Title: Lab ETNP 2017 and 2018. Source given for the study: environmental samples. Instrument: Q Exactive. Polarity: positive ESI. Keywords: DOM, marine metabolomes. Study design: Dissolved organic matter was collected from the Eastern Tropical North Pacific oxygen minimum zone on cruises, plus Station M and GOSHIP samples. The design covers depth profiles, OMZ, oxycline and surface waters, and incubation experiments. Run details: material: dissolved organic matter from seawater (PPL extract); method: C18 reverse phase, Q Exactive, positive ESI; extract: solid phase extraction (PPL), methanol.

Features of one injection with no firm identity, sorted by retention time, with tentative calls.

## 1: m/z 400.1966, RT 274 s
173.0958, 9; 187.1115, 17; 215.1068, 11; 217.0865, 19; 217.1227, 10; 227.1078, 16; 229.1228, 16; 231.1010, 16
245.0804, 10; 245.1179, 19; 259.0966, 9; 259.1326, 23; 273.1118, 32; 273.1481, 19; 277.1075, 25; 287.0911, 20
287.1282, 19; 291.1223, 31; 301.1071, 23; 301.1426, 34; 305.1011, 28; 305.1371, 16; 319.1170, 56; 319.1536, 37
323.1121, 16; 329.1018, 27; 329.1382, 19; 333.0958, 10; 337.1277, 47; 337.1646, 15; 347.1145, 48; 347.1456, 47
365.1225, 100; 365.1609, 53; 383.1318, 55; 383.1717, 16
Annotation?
Likely formula C19H26O8 ([M+NH4]+, ion C19H30NO8+).
Annotated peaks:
  m/z 173.0958 C12H13O+
  m/z 187.1115 C13H15O+
  m/z 215.1068 C14H15O2+ loss of C5H15NO6
  m/z 217.0865 C13H13O3+ loss of C6H17NO5
  m/z 217.1227 C14H17O2+ loss of C5H13NO6
  m/z 259.1326 C16H19O3+ loss of C3H11NO5
  m/z 273.1118 C16H17O4+ loss of C3H13NO4
  m/z 273.1481 C17H21O3+ loss of C2H9NO5
  m/z 287.0911 C16H15O5+ loss of C3H15NO3
  m/z 287.1282 C17H19O4+ loss of C2H11NO4
  m/z 291.1223 C16H19O5+ loss of C3H11NO3
  m/z 301.1071 C17H17O5+ loss of C2H13NO3
  m/z 301.1426 C18H21O4+ loss of CH9NO4
  m/z 305.1011 C16H17O6+ loss of C3H13NO2
  m/z 305.1371 C17H21O5+ loss of C2H9NO3
  m/z 319.1170 C17H19O6+ loss of C2H11NO2
  m/z 319.1536 C18H23O5+ loss of CH7NO3
  m/z 323.1121 C16H19O7+ loss of C3H11NO
  m/z 329.1382 C19H21O5+ loss of H9NO3
  m/z 337.1277 C17H21O7+ loss of C2H9NO
  m/z 337.1646 C18H25O6+ loss of CH5NO2
  m/z 365.1609 C19H25O7+ loss of H2O + NH3
  m/z 383.1717 C19H27O8+ loss of NH3

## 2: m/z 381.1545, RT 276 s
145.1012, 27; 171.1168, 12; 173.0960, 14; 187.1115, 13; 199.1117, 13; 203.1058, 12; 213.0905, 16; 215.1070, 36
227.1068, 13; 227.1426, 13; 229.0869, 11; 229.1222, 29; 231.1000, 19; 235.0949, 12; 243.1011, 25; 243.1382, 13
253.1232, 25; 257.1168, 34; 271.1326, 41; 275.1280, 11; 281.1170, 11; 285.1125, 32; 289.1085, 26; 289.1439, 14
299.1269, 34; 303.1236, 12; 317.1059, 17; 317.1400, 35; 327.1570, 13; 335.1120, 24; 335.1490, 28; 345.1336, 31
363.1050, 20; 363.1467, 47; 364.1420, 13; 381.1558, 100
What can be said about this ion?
Likely formula C19H24O8 ([M+H]+, ion C19H25O8+).
Annotated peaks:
  m/z 145.1012 C11H13+
  m/z 171.1168 C13H15+
  m/z 173.0960 C12H13O+
  m/z 187.1115 C13H15O+ loss of C6H10O7
  m/z 199.1117 C14H15O+ loss of C5H10O7
  m/z 203.1058 C13H15O2+ loss of C6H10O6
  m/z 213.0905 C14H13O2+ loss of C5H12O6
  m/z 215.1070 C14H15O2+ loss of C5H10O6
  m/z 227.1068 C15H15O2+ loss of C4H10O6
  m/z 227.1426 C16H19O+ loss of C3H6O7
  m/z 229.0869 C14H13O3+ loss of C5H12O5
  m/z 229.1222 C15H17O2+ loss of C4H8O6
  m/z 243.1011 C15H15O3+ loss of C4H10O5
  m/z 243.1382 C16H19O2+ loss of C3H6O6
  m/z 253.1232 C17H17O2+ loss of C2H8O6
  m/z 257.1168 C16H17O3+ loss of C3H8O5
  m/z 271.1326 C17H19O3+ loss of C2H6O5
  m/z 275.1280 C16H19O4+ loss of C3H6O4
  m/z 281.1170 C18H17O3+ loss of CH8O5
  m/z 285.1125 C17H17O4+ loss of C2H8O4
  m/z 289.1085 C16H17O5+ loss of C3H8O3
  m/z 289.1439 C17H21O4+ loss of C2H4O4
  m/z 299.1269 C18H19O4+ loss of CH6O4
  m/z 303.1236 C17H19O5+ loss of C2H6O3
  m/z 335.1120 C17H19O7+ loss of C2H6O
  m/z 335.1490 C18H23O6+ loss of CH2O2
  m/z 345.1336 C19H21O6+ loss of 2 H2O
  m/z 381.1558 precursor

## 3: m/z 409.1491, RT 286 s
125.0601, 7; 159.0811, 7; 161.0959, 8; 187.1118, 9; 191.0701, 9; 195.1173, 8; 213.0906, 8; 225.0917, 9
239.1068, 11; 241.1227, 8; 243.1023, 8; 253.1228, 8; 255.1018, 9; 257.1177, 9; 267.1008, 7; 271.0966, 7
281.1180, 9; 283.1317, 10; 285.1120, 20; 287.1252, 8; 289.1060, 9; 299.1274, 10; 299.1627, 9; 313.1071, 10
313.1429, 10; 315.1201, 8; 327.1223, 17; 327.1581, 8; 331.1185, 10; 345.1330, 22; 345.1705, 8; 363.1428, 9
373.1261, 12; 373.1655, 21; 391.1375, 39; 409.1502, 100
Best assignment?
[M+H]+ of C20H24O9; probably Eurycomanone, C=C1C(O)C2(O)OCC34C(CC5C(C)=CC(=O)C(O)C5(C)C23)OC(=O)C(O)C14O or a near isomer.
Annotated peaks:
  m/z 125.0601 C7H9O2+
  m/z 159.0811 C11H11O+
  m/z 161.0959 C11H13O+
  m/z 187.1118 C13H15O+
  m/z 191.0701 C11H11O3+
  m/z 195.1173 C15H15+
  m/z 213.0906 C14H13O2+ loss of C6H12O7
  m/z 225.0917 C15H13O2+ loss of C5H12O7
  m/z 239.1068 C16H15O2+ loss of C4H10O7
  m/z 241.1227 C16H17O2+ loss of C4H8O7
  m/z 243.1023 C15H15O3+ loss of C5H10O6
  m/z 253.1228 C17H17O2+ loss of C3H8O7
  m/z 255.1018 C16H15O3+ loss of C4H10O6
  m/z 257.1177 C16H17O3+ loss of C4H8O6
  m/z 267.1008 C17H15O3+ loss of C3H10O6
  m/z 271.0966 C16H15O4+ loss of C4H10O5
  m/z 281.1180 C18H17O3+ loss of C2H8O6
  m/z 283.1317 C18H19O3+ loss of C2H6O6
  m/z 285.1120 C17H17O4+ loss of C3H8O5
  m/z 289.1060 C16H17O5+ loss of C4H8O4
  m/z 299.1274 C18H19O4+ loss of C2H6O5
  m/z 313.1071 C18H17O5+ loss of C2H8O4
  m/z 313.1429 C19H21O4+ loss of CH4O5
  m/z 327.1223 C19H19O5+ loss of CH6O4
  m/z 331.1185 C18H19O6+ loss of C2H6O3
  m/z 345.1330 C19H21O6+ loss of CH2O2 + H2O
  m/z 363.1428 C19H23O7+ loss of CH2O2
  m/z 391.1375 C20H23O8+ loss of H2O
  m/z 409.1502 precursor
Structure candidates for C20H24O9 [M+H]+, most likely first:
  0.44 Eurycomanone, C=C1C(O)C2(O)OCC34C(CC5C(C)=CC(=O)C(O)C5(C)C23)OC(=O)C(O)C14O
  0.13 CC1=CC(=O)C(O)C2(C)C1CC1OC(=O)C(O)C3(O)C(C)C4(O)C(=O)OCC13C42
  0.04 COC(=O)C(C)C1OC(=O)C=C2C1C(O)C1OC(=O)C3(C)C(O)C4OC4C2(C)C13 (in silico)
  0.39 not listed

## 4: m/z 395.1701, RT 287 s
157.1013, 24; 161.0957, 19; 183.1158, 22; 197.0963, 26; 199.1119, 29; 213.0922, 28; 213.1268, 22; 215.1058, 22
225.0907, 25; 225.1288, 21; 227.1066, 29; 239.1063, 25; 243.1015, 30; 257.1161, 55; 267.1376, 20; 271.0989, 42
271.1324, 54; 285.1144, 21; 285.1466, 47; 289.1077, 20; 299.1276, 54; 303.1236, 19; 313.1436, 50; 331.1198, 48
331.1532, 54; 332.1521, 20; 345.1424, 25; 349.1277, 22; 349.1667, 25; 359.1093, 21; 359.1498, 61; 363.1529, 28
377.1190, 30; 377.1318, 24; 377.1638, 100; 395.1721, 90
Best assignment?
Likely formula C20H26O8 ([M+H]+, ion C20H27O8+). Class: Prenol lipids.
Annotated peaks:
  m/z 157.1013 C12H13+
  m/z 161.0957 C11H13O+
  m/z 197.0963 C14H13O+ loss of C6H14O7
  m/z 199.1119 C14H15O+ loss of C6H12O7
  m/z 213.1268 C15H17O+ loss of C5H10O7
  m/z 215.1058 C14H15O2+ loss of C6H12O6
  m/z 227.1066 C15H15O2+ loss of C5H12O6
  m/z 243.1015 C15H15O3+ loss of C5H12O5
  m/z 257.1161 C16H17O3+ loss of C4H10O5
  m/z 267.1376 C18H19O2+ loss of C2H8O6
  m/z 271.1324 C17H19O3+ loss of C3H8O5
  m/z 289.1077 C16H17O5+ loss of C4H10O3
  m/z 299.1276 C18H19O4+ loss of C2H8O4
  m/z 303.1236 C17H19O5+ loss of C3H8O3
  m/z 313.1436 C19H21O4+ loss of CH6O4
  m/z 331.1532 C19H23O5+ loss of CH2O2 + H2O
  m/z 349.1277 C18H21O7+ loss of C2H6O
  m/z 359.1498 C20H23O6+ loss of 2 H2O
  m/z 395.1721 precursor

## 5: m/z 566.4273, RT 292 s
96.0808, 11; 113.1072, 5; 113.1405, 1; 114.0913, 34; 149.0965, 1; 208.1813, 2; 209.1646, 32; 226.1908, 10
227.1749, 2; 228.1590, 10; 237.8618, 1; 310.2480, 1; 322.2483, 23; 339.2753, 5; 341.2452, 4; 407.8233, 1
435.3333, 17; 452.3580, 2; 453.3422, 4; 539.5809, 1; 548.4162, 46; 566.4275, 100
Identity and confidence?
[M+H]+ of C30H55N5O5; best candidate, uncertain: O=C1CCCCCNC(=O)CCCCCNC(=O)CCCCCNC(=O)CCCCCNC(=O)CCCCCN1.
Annotated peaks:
  m/z 96.0808 C6H10N+
  m/z 113.1072 C6H13N2+
  m/z 114.0913 C6H12NO+
  m/z 208.1813 C12H22N3+
  m/z 209.1646 C12H21N2O+
  m/z 226.1908 C12H24N3O+
  m/z 227.1749 C12H23N2O2+
  m/z 228.1590 C12H22NO3+
  m/z 322.2483 C18H32N3O2+
  m/z 339.2753 C18H35N4O2+
  m/z 435.3333 C24H43N4O3+ loss of C6H13NO2
  m/z 453.3422 C24H45N4O4+ loss of C6H11NO
  m/z 548.4162 C30H54N5O4+ loss of H2O
  m/z 566.4275 precursor
Structure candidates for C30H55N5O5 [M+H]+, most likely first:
  0.58 O=C1CCCCCNC(=O)CCCCCNC(=O)CCCCCNC(=O)CCCCCNC(=O)CCCCCN1
  0.42 not listed

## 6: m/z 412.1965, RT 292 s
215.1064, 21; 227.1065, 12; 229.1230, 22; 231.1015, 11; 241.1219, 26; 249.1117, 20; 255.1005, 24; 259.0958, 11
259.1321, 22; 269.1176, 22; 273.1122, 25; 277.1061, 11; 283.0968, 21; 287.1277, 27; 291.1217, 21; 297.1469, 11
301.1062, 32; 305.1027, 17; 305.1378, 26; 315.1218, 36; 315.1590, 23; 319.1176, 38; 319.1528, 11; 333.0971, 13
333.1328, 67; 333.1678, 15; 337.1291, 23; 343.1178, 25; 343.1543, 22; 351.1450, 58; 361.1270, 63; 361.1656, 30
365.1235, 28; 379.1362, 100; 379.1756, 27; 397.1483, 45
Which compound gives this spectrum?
Likely formula C20H26O8 ([M+NH4]+, ion C20H30NO8+).
Annotated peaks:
  m/z 215.1064 C14H15O2+ loss of C6H15NO6
  m/z 229.1230 C15H17O2+ loss of C5H13NO6
  m/z 231.1015 C14H15O3+ loss of C6H15NO5
  m/z 249.1117 C14H17O4+ loss of C6H13NO4
  m/z 259.1321 C16H19O3+ loss of C4H11NO5
  m/z 269.1176 C17H17O3+ loss of C3H13NO5
  m/z 277.1061 C15H17O5+ loss of C5H13NO3
  m/z 283.0968 C17H15O4+ loss of C3H15NO4
  m/z 287.1277 C17H19O4+ loss of C3H11NO4
  m/z 291.1217 C16H19O5+ loss of C4H11NO3
  m/z 301.1062 C17H17O5+ loss of C3H13NO3
  m/z 305.1378 C17H21O5+ loss of C3H9NO3
  m/z 315.1218 C18H19O5+ loss of C2H11NO3
  m/z 315.1590 C19H23O4+ loss of CH7NO4
  m/z 319.1176 C17H19O6+ loss of C3H11NO2
  m/z 319.1528 C18H23O5+ loss of C2H7NO3
  m/z 333.1328 C18H21O6+ loss of C2H9NO2
  m/z 337.1291 C17H21O7+ loss of C3H9NO
  m/z 351.1450 C18H23O7+ loss of C2H7NO

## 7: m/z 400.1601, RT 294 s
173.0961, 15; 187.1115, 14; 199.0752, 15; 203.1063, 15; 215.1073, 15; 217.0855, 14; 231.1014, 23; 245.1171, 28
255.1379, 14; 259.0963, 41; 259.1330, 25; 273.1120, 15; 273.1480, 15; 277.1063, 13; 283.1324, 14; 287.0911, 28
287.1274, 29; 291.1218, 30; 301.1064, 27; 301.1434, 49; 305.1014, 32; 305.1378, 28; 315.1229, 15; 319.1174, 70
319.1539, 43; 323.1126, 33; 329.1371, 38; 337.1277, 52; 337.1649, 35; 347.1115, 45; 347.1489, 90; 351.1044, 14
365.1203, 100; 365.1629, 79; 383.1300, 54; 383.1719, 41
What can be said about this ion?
Likely formula C18H22O9 ([M+NH4]+, ion C18H26NO9+).
Annotated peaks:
  m/z 173.0961 C12H13O+
  m/z 187.1115 C13H15O+
  m/z 199.0752 C13H11O2+
  m/z 203.1063 C13H15O2+ loss of C5H11NO7
  m/z 215.1073 C14H15O2+ loss of C4H11NO7
  m/z 217.0855 C13H13O3+ loss of C5H13NO6
  m/z 231.1014 C14H15O3+ loss of C4H11NO6
  m/z 245.1171 C15H17O3+ loss of C3H9NO6
  m/z 255.1379 C17H19O2+ loss of CH7NO7
  m/z 259.0963 C15H15O4+ loss of C3H11NO5
  m/z 259.1330 C16H19O3+ loss of C2H7NO6
  m/z 273.1120 C16H17O4+ loss of C2H9NO5
  m/z 273.1480 C17H21O3+ loss of CH5NO6
  m/z 277.1063 C15H17O5+ loss of C3H9NO4
  m/z 287.0911 C16H15O5+ loss of C2H11NO4
  m/z 287.1274 C17H19O4+ loss of CH7NO5
  m/z 291.1218 C16H19O5+ loss of C2H7NO4
  m/z 301.1064 C17H17O5+ loss of CH9NO4
  m/z 305.1014 C16H17O6+ loss of C2H9NO3
  m/z 305.1378 C17H21O5+ loss of CH5NO4
  m/z 319.1174 C17H19O6+ loss of CH7NO3
  m/z 323.1126 C16H19O7+ loss of C2H7NO2
  m/z 337.1277 C17H21O7+ loss of CH5NO2
  m/z 347.1115 C18H19O7+ loss of 2 H2O + NH3

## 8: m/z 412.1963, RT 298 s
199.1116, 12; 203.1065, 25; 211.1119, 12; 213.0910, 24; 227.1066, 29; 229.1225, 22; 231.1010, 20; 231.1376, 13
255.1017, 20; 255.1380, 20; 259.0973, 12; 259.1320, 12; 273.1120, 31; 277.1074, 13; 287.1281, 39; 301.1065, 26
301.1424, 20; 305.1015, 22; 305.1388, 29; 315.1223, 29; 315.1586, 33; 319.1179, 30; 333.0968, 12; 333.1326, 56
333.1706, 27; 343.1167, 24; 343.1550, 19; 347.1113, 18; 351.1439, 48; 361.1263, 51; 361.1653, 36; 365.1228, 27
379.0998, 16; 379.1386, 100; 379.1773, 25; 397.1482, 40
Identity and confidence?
Likely formula C20H26O8 ([M+NH4]+, ion C20H30NO8+).
Annotated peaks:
  m/z 199.1116 C14H15O+
  m/z 203.1065 C13H15O2+
  m/z 211.1119 C15H15O+
  m/z 213.0910 C14H13O2+ loss of C6H17NO6
  m/z 229.1225 C15H17O2+ loss of C5H13NO6
  m/z 231.1010 C14H15O3+ loss of C6H15NO5
  m/z 231.1376 C15H19O2+ loss of C5H11NO6
  m/z 255.1380 C17H19O2+ loss of C3H11NO6
  m/z 259.1320 C16H19O3+ loss of C4H11NO5
  m/z 277.1074 C15H17O5+ loss of C5H13NO3
  m/z 287.1281 C17H19O4+ loss of C3H11NO4
  m/z 301.1065 C17H17O5+ loss of C3H13NO3
  m/z 301.1424 C18H21O4+ loss of C2H9NO4
  m/z 305.1388 C17H21O5+ loss of C3H9NO3
  m/z 315.1223 C18H19O5+ loss of C2H11NO3
  m/z 315.1586 C19H23O4+ loss of CH7NO4
  m/z 319.1179 C17H19O6+ loss of C3H11NO2
  m/z 333.1326 C18H21O6+ loss of C2H9NO2
  m/z 333.1706 C19H25O5+ loss of CH5NO3
  m/z 351.1439 C18H23O7+ loss of C2H7NO

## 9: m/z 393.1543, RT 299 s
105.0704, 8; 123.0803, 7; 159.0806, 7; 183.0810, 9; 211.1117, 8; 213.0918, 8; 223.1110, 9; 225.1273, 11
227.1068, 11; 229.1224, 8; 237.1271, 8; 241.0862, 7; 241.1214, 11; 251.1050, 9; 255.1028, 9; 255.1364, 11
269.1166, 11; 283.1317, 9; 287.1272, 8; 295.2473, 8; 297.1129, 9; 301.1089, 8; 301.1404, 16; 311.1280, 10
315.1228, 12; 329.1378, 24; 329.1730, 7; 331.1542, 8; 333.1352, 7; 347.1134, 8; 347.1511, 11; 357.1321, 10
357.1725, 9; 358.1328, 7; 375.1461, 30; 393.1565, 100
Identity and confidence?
Ion formula C20H25O8+; adduct and structure open.
Annotated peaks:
  m/z 105.0704 C8H9+
  m/z 123.0803 C8H11O+
  m/z 159.0806 C11H11O+
  m/z 183.0810 C13H11O+
  m/z 211.1117 C15H15O+ loss of C5H10O7
  m/z 213.0918 C14H13O2+ loss of C6H12O6
  m/z 223.1110 C16H15O+ loss of C4H10O7
  m/z 225.1273 C16H17O+ loss of C4H8O7
  m/z 227.1068 C15H15O2+ loss of C5H10O6
  m/z 229.1224 C15H17O2+ loss of C5H8O6
  m/z 237.1271 C17H17O+ loss of C3H8O7
  m/z 241.0862 C15H13O3+ loss of C5H12O5
  m/z 241.1214 C16H17O2+ loss of C4H8O6
  m/z 255.1028 C16H15O3+ loss of C4H10O5
  m/z 269.1166 C17H17O3+ loss of C3H8O5
  m/z 283.1317 C18H19O3+ loss of C2H6O5
  m/z 287.1272 C17H19O4+ loss of C3H6O4
  m/z 297.1129 C18H17O4+ loss of C2H8O4
  m/z 311.1280 C19H19O4+ loss of CH6O4
  m/z 315.1228 C18H19O5+ loss of C2H6O3
  m/z 329.1378 C19H21O5+ loss of CH2O2 + H2O
  m/z 331.1542 C19H23O5+ loss of CH2O3
  m/z 347.1134 C18H19O7+ loss of C2H6O
  m/z 357.1321 C20H21O6+ loss of 2 H2O
  m/z 393.1565 precursor

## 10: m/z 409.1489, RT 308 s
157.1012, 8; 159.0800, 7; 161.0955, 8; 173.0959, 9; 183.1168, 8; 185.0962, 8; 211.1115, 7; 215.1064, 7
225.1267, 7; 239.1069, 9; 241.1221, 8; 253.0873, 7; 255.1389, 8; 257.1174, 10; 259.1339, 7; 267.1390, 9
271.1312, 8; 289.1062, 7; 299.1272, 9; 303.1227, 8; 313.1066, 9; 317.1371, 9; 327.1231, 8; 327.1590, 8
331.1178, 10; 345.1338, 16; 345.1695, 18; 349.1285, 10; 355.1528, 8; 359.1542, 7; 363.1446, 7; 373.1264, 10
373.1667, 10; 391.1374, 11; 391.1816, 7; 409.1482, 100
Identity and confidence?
Likely formula C20H24O9 ([M+H]+, ion C20H25O9+).
Annotated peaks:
  m/z 157.1012 C12H13+
  m/z 159.0800 C11H11O+
  m/z 161.0955 C11H13O+
  m/z 173.0959 C12H13O+
  m/z 183.1168 C14H15+
  m/z 185.0962 C13H13O+
  m/z 211.1115 C15H15O+ loss of C5H10O8
  m/z 215.1064 C14H15O2+ loss of C6H10O7
  m/z 225.1267 C16H17O+ loss of C4H8O8
  m/z 239.1069 C16H15O2+ loss of C4H10O7
  m/z 241.1221 C16H17O2+ loss of C4H8O7
  m/z 255.1389 C17H19O2+ loss of C3H6O7
  m/z 257.1174 C16H17O3+ loss of C4H8O6
  m/z 259.1339 C16H19O3+ loss of C4H6O6
  m/z 267.1390 C18H19O2+ loss of C2H6O7
  m/z 289.1062 C16H17O5+ loss of C4H8O4
  m/z 299.1272 C18H19O4+ loss of C2H6O5
  m/z 303.1227 C17H19O5+ loss of C3H6O4
  m/z 313.1066 C18H17O5+ loss of C2H8O4
  m/z 317.1371 C18H21O5+ loss of C2H4O4
  m/z 327.1231 C19H19O5+ loss of CH6O4
  m/z 331.1178 C18H19O6+ loss of C2H6O3
  m/z 345.1338 C19H21O6+ loss of CH2O2 + H2O
  m/z 349.1285 C18H21O7+ loss of C2H4O2
  m/z 363.1446 C19H23O7+ loss of CH2O2
  m/z 373.1264 C20H21O7+ loss of 2 H2O
  m/z 391.1374 C20H23O8+ loss of H2O
  m/z 409.1482 precursor

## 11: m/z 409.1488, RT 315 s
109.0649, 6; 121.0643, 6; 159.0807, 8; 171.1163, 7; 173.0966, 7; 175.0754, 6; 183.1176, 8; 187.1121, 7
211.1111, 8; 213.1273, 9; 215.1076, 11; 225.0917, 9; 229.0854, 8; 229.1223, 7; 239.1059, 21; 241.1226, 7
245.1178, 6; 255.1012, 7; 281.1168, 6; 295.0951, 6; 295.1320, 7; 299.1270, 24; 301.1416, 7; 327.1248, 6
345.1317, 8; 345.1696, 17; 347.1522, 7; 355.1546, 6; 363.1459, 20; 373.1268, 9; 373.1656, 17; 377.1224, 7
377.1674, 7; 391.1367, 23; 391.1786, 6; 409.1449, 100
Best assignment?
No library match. No confident formula. Precursor loses CH4O to 377.1224, 2 H2O to 373.1268, CH2O2 + H2O to 345.1317, C6H12O6 to 229.0854. By mass alone: 171.1163 C13H15+, 109.0649 C7H9O+.

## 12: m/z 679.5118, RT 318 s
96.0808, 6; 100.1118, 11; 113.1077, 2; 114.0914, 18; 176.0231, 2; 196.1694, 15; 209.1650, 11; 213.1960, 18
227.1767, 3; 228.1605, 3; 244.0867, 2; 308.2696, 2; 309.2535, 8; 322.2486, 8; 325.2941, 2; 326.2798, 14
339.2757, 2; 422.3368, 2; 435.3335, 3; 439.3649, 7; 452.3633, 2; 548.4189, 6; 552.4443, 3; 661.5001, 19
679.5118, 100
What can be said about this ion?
Tentative composition C36H67N6O6+.
Annotated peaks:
  m/z 96.0808 C6H10N+
  m/z 100.1118 C6H14N+
  m/z 113.1077 C6H13N2+
  m/z 114.0914 C6H12NO+
  m/z 196.1694 C12H22NO+
  m/z 209.1650 C12H21N2O+
  m/z 213.1960 C12H25N2O+
  m/z 228.1605 C12H22NO3+
  m/z 244.0867 C16H10N3+
  m/z 308.2696 C18H34N3O+
  m/z 309.2535 C18H33N2O2+
  m/z 322.2486 C18H32N3O2+
  m/z 326.2798 C18H36N3O2+
  m/z 339.2757 C18H35N4O2+
  m/z 422.3368 C24H44N3O3+
  m/z 435.3335 C24H43N4O3+
  m/z 439.3649 C24H47N4O3+
  m/z 452.3633 C31H48O2+•
  m/z 661.5001 C36H65N6O5+ loss of H2O
  m/z 679.5118 precursor

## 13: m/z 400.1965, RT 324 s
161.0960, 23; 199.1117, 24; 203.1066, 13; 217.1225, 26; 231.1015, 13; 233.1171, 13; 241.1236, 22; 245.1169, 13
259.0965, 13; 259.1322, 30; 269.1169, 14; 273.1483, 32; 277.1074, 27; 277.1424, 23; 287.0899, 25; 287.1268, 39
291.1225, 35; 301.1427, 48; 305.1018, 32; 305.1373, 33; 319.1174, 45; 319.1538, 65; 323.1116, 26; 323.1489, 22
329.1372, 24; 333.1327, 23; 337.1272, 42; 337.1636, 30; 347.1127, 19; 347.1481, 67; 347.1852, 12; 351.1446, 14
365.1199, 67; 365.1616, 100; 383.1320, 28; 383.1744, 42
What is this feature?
Likely formula C19H26O8 ([M+NH4]+, ion C19H30NO8+).
Annotated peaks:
  m/z 161.0960 C11H13O+
  m/z 199.1117 C14H15O+
  m/z 203.1066 C13H15O2+ loss of C6H15NO6
  m/z 217.1225 C14H17O2+ loss of C5H13NO6
  m/z 233.1171 C14H17O3+ loss of C5H13NO5
  m/z 259.1322 C16H19O3+ loss of C3H11NO5
  m/z 269.1169 C17H17O3+ loss of C2H13NO5
  m/z 273.1483 C17H21O3+ loss of C2H9NO5
  m/z 277.1424 C16H21O4+ loss of C3H9NO4
  m/z 287.0899 C16H15O5+ loss of C3H15NO3
  m/z 287.1268 C17H19O4+ loss of C2H11NO4
  m/z 291.1225 C16H19O5+ loss of C3H11NO3
  m/z 301.1427 C18H21O4+ loss of CH9NO4
  m/z 305.1018 C16H17O6+ loss of C3H13NO2
  m/z 305.1373 C17H21O5+ loss of C2H9NO3
  m/z 319.1174 C17H19O6+ loss of C2H11NO2
  m/z 319.1538 C18H23O5+ loss of CH7NO3
  m/z 323.1116 C16H19O7+ loss of C3H11NO
  m/z 323.1489 C17H23O6+ loss of C2H7NO2
  m/z 329.1372 C19H21O5+ loss of H9NO3
  m/z 333.1327 C18H21O6+ loss of CH9NO2
  m/z 337.1272 C17H21O7+ loss of C2H9NO
  m/z 337.1636 C18H25O6+ loss of CH5NO2
  m/z 347.1481 C19H23O6+ loss of 2 H2O + NH3
  m/z 351.1446 C18H23O7+ loss of CH7NO

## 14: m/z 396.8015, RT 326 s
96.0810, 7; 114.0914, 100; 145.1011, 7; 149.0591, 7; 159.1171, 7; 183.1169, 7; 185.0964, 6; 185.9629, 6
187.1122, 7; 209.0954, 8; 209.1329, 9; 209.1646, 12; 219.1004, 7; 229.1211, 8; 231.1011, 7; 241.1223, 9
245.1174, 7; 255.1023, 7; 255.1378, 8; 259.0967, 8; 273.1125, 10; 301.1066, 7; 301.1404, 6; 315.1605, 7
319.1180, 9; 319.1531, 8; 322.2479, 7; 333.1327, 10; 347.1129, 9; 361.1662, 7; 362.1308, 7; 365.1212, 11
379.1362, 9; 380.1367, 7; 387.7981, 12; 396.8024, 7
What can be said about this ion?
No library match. No confident formula. By mass alone: 159.1171 C12H15+, 145.1011 C11H13+, 114.0914 C6H12NO+, 96.0810 C6H10N+.

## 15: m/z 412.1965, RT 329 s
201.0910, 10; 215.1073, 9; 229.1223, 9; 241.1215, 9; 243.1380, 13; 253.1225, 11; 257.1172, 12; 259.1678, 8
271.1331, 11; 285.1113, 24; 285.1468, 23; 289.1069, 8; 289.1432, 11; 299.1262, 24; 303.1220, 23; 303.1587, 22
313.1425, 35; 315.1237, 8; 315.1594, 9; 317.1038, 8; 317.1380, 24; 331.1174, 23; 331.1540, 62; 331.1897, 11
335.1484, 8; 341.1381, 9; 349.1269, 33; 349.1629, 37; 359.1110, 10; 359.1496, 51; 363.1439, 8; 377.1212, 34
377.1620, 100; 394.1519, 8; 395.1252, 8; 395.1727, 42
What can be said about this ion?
Likely formula C20H26O8 ([M+NH4]+, ion C20H30NO8+).
Annotated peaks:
  m/z 201.0910 C13H13O2+
  m/z 215.1073 C14H15O2+ loss of C6H15NO6
  m/z 229.1223 C15H17O2+ loss of C5H13NO6
  m/z 243.1380 C16H19O2+ loss of C4H11NO6
  m/z 253.1225 C17H17O2+ loss of C3H13NO6
  m/z 271.1331 C17H19O3+ loss of C3H11NO5
  m/z 285.1113 C17H17O4+ loss of C3H13NO4
  m/z 289.1432 C17H21O4+ loss of C3H9NO4
  m/z 303.1220 C17H19O5+ loss of C3H11NO3
  m/z 303.1587 C18H23O4+ loss of C2H7NO4
  m/z 313.1425 C19H21O4+ loss of CH9NO4
  m/z 315.1237 C18H19O5+ loss of C2H11NO3
  m/z 315.1594 C19H23O4+ loss of CH7NO4
  m/z 317.1380 C18H21O5+ loss of C2H9NO3
  m/z 331.1174 C18H19O6+ loss of C2H11NO2
  m/z 331.1540 C19H23O5+ loss of CH7NO3
  m/z 335.1484 C18H23O6+ loss of C2H7NO2
  m/z 341.1381 C20H21O5+ loss of H9NO3
  m/z 349.1269 C18H21O7+ loss of C2H9NO
  m/z 349.1629 C19H25O6+ loss of CH5NO2
  m/z 359.1496 C20H23O6+ loss of 2 H2O + NH3
  m/z 363.1439 C19H23O7+ loss of CH7NO

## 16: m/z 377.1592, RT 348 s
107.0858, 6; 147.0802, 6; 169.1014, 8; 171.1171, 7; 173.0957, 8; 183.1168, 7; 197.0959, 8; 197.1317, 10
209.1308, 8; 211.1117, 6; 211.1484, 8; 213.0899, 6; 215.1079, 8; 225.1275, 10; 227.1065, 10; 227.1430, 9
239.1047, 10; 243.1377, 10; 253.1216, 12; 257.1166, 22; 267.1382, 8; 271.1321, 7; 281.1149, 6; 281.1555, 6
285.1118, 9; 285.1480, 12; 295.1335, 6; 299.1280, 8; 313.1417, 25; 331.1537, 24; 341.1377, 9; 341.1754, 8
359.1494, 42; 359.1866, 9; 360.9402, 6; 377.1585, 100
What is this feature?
Likely formula C20H24O7 ([M+H]+, ion C20H25O7+).
Annotated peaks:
  m/z 107.0858 C8H11+
  m/z 147.0802 C10H11O+
  m/z 169.1014 C13H13+
  m/z 171.1171 C13H15+
  m/z 173.0957 C12H13O+
  m/z 183.1168 C14H15+ loss of C6H10O7
  m/z 197.0959 C14H13O+ loss of C6H12O6
  m/z 197.1317 C15H17+ loss of C5H8O7
  m/z 211.1117 C15H15O+ loss of C5H10O6
  m/z 211.1484 C16H19+ loss of C4H6O7
  m/z 225.1275 C16H17O+ loss of C4H8O6
  m/z 227.1065 C15H15O2+ loss of C5H10O5
  m/z 227.1430 C16H19O+ loss of C4H6O6
  m/z 243.1377 C16H19O2+ loss of C4H6O5
  m/z 253.1216 C17H17O2+ loss of C3H8O5
  m/z 257.1166 C16H17O3+ loss of C4H8O4
  m/z 267.1382 C18H19O2+ loss of C2H6O5
  m/z 271.1321 C17H19O3+ loss of C3H6O4
  m/z 285.1118 C17H17O4+ loss of C3H8O3
  m/z 285.1480 C18H21O3+ loss of C2H4O4
  m/z 295.1335 C19H19O3+ loss of CH6O4
  m/z 299.1280 C18H19O4+ loss of C2H6O3
  m/z 331.1537 C19H23O5+ loss of CH2O2
  m/z 341.1377 C20H21O5+ loss of 2 H2O
  m/z 359.1494 C20H23O6+ loss of H2O
  m/z 377.1585 precursor
Structure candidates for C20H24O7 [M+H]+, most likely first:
  0.32 Ailanthone, C=C1C(O)C2(O)OCC34C(CC5C(C)=CC(=O)C(O)C5(C)C23)OC(=O)CC14
  0.16 Shinjudilactone, CC1=CC(=O)C(O)C2(C)C1CC1OC(=O)CC3C(C)C4(O)C(=O)OCC13C42
  0.03 CC1C(=O)OC2CC34C5CC(C(C)(C)C)C36CC(=O)OC6OC4(C(=O)O5)C21
  0.49 not listed
